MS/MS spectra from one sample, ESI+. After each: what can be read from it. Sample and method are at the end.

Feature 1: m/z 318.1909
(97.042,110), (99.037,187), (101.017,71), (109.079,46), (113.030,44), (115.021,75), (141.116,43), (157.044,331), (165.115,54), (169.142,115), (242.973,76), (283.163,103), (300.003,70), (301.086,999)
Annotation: The ion is C15H28NO6+. This scan alone may not settle the call. Much of the strong signal is not assigned to this ion. Observed at 4 s.

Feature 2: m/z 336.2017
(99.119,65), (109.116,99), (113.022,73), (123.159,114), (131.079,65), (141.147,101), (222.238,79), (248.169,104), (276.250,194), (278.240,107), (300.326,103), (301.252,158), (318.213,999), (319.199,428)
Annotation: Ion formula probably C15H30NO7+. This ion alone may not settle the call. Observed at 8 s.

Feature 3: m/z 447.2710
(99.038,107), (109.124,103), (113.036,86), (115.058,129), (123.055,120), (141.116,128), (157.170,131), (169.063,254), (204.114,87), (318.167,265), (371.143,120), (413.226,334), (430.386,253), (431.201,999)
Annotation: Fragments with one fitting formula: 157.170 C9H21N2+, 123.055 C6H7N2O+. No formula scored well. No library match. Observed at 8 s.

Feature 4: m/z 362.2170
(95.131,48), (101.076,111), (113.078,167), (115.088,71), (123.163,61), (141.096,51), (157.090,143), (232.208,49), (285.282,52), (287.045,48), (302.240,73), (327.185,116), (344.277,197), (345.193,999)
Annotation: The ion is C17H32NO7+. This scan alone may not settle the call. Observed at 20 s.

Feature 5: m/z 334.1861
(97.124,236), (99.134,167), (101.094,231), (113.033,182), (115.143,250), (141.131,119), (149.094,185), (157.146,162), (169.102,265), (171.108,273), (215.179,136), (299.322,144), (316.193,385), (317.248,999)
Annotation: Ion formula probably C15H28NO7+. This scan alone may not settle the call. Much of the strong signal is not assigned to this ion. Observed at 40 s.

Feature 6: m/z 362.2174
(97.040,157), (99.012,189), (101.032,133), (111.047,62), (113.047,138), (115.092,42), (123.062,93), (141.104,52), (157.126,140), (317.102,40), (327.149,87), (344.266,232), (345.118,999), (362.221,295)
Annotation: The ion is C17H32NO7+. This scan alone may not settle the call. Much of the strong signal is not assigned to this ion. Observed at 41 s.

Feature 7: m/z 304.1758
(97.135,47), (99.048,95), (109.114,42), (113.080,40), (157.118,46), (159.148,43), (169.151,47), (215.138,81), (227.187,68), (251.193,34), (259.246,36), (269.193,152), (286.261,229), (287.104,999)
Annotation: Ion formula probably C14H26NO6+. This scan alone may not settle the call. Much of the strong signal is not assigned to this ion. Observed at 58 s.

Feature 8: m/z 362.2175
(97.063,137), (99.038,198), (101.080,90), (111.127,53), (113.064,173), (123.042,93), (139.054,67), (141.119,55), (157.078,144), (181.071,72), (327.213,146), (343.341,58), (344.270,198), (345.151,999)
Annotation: The ion is C17H32NO7+. This scan alone may not settle the call. Much of the strong signal is not assigned to this ion. Observed at 62 s.

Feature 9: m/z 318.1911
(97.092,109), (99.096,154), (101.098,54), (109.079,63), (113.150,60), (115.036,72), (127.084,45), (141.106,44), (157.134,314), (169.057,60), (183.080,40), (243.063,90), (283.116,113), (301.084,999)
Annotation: The ion is C15H28NO6+. This scan alone may not settle the call. Much of the strong signal is not assigned to this ion. Observed at 63 s.

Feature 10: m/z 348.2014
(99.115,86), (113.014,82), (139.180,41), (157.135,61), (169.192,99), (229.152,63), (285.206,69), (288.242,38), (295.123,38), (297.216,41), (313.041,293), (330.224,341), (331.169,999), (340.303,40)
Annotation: Ion formula probably C16H30NO7+. This scan alone may not settle the call. Much of the strong signal is not assigned to this ion. Observed at 64 s.

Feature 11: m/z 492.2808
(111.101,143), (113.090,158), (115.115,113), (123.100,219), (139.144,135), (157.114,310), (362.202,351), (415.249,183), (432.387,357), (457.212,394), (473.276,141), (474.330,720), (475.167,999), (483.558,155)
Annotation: Ion formula probably C23H42NO10+. This scan alone may not settle the call. Much of the strong signal is not assigned to this ion. Observed at 70 s.

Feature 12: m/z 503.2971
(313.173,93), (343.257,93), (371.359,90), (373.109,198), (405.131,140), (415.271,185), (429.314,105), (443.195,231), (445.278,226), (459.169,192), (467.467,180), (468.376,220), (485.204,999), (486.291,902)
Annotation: Ion formula probably C27H44NaO7+. Observed at 83 s.

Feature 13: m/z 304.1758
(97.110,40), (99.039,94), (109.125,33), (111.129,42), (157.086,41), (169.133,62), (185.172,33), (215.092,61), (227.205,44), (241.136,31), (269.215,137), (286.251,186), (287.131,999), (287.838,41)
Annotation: Ion formula probably C14H26NO6+. This scan alone may not settle the call. Much of the strong signal is not assigned to this ion. Observed at 85 s.

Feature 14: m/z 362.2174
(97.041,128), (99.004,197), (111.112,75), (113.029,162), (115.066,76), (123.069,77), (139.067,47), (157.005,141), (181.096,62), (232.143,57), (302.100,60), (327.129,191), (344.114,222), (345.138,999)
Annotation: The ion is C17H32NO7+. This scan alone may not settle the call. Much of the strong signal is not assigned to this ion. Observed at 87 s.

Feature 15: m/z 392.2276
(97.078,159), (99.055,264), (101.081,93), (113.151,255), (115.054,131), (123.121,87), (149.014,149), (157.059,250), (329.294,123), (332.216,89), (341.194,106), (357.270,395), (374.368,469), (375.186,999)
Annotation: Fragments with one fitting formula: 115.054 C9H7+, 99.055 C4H7N2O+. No formula scored well. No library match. Observed at 90 s.

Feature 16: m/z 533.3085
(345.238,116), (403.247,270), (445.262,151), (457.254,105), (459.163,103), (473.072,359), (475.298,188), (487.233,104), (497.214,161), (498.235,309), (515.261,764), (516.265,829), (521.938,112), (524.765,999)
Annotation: Ion formula probably C30H45O8+. This scan alone may not settle the call. Much of the strong signal is not assigned to this ion. Observed at 95 s.

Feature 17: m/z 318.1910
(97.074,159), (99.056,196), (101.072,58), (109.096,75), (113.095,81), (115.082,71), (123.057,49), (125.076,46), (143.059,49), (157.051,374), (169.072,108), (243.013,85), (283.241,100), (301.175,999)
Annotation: The ion is C15H28NO6+. This scan alone may not settle the call. Much of the strong signal is not assigned to this ion. Observed at 102 s.

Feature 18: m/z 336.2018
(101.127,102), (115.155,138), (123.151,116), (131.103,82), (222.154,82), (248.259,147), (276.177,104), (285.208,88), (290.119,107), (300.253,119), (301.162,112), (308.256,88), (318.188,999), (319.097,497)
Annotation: Ion formula probably C15H30NO7+. This ion alone may not settle the call. Observed at 108 s.

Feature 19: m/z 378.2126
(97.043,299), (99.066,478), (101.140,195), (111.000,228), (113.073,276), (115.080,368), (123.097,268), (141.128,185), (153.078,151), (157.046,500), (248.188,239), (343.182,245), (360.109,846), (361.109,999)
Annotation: Fragments with one fitting formula: 141.128 C9H17O+. No formula scored well. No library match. Observed at 120 s.

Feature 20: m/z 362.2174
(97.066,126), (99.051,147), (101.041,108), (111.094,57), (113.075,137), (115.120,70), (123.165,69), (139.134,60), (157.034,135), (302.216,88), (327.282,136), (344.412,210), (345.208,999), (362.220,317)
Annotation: The ion is C17H32NO7+. This scan alone may not settle the call. Much of the strong signal is not assigned to this ion. Observed at 121 s.

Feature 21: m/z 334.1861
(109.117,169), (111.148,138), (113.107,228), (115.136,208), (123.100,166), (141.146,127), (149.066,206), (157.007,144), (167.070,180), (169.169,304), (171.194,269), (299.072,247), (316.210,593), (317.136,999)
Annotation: The ion is C15H28NO7+. This scan alone may not settle the call. Much of the strong signal is not assigned to this ion. Observed at 122 s.

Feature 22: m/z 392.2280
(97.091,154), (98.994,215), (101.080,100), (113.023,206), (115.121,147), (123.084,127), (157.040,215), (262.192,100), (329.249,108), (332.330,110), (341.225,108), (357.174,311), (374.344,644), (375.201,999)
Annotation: Precursor loses NH3 to 375.201. Ion formula probably C18H34NO8+. This scan alone may not settle the call. Observed at 124 s.

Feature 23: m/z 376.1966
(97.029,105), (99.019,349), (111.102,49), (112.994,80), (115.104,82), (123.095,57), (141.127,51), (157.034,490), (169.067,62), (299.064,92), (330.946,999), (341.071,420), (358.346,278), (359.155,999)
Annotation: The ion is C17H30NO8+. This scan alone may not settle the call. Much of the strong signal is not assigned to this ion. Observed at 127 s.

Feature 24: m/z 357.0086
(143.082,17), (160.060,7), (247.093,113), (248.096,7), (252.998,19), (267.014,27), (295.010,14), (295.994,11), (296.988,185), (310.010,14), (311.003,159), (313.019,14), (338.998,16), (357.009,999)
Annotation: Precursor loses CH2O2 to 311.003, C2H4O2 to 296.988. Fragments with one fitting formula: 143.082 C6H11N2O2+. No formula scored well. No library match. Observed at 128 s.

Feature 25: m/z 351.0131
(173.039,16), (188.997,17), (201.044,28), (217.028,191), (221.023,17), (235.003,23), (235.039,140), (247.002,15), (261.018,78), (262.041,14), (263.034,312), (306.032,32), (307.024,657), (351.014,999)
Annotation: Likely iron adduct ion: FeC12H16O7Na+. Observed at 130 s.

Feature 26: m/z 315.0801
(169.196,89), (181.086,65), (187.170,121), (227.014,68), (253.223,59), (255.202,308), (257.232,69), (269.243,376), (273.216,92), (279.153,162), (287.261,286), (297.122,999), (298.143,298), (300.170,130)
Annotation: The ion is C10H16N2NaO8+. This ion alone may not settle the call. Observed at 141 s.

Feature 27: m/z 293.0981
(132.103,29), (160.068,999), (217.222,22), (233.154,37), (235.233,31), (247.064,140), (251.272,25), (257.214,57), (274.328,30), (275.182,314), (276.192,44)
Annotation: The ion is C10H17N2O8+. This scan alone may not settle the call. Observed at 141 s.

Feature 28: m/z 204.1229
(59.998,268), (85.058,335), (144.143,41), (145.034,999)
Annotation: Ion formula probably C9H18NO4+. Much of the strong signal is not assigned to this ion. Observed at 142 s.

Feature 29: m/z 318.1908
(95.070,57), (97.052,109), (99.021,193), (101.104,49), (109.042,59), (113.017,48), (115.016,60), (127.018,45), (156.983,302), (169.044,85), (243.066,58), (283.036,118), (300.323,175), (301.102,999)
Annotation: The ion is C15H28NO6+. This scan alone may not settle the call. Much of the strong signal is not assigned to this ion. Observed at 143 s.

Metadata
Organism or sample type: Homo sapiens
Instrument: LTQ Velos ETD
Sample: material: blood plasma; method: LC-MS/MS lipidomics positive mode; clinical group: reference population, no known metabolic disease
Project: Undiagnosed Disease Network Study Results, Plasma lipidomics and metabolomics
